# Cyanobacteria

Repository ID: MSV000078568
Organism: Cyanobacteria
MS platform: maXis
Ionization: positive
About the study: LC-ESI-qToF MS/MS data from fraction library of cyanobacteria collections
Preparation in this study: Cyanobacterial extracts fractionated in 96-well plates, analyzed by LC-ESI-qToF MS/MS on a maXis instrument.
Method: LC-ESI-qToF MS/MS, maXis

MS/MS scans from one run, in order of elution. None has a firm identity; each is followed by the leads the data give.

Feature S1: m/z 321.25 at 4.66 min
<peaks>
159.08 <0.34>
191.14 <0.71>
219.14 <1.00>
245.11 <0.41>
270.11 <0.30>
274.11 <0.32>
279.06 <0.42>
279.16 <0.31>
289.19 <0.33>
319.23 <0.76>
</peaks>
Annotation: Ion formula probably C19H33N2O2+.

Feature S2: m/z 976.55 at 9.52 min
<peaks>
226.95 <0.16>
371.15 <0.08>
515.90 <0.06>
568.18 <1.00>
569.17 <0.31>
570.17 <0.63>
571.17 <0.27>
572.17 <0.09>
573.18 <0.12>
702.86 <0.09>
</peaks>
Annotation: Ion formula probably C48H82NO19+. Confidence 0.66.

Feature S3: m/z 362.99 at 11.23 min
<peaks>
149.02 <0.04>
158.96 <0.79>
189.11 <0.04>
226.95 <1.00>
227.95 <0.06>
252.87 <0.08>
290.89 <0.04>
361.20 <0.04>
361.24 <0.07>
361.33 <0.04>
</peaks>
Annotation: Reads as inorganic or metal-containing ion. Confidence 0.80.

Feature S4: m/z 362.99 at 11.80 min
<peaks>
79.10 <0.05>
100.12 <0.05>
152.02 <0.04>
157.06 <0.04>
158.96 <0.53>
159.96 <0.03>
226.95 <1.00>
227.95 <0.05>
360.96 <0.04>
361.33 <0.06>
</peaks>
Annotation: Reads as inorganic or metal-containing ion. Confidence 0.80.

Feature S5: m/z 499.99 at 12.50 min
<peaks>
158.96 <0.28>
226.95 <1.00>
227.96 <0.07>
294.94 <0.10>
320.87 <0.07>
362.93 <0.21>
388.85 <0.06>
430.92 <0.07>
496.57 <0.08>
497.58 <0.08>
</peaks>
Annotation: Reads as inorganic or metal-containing ion. Confidence 0.80.
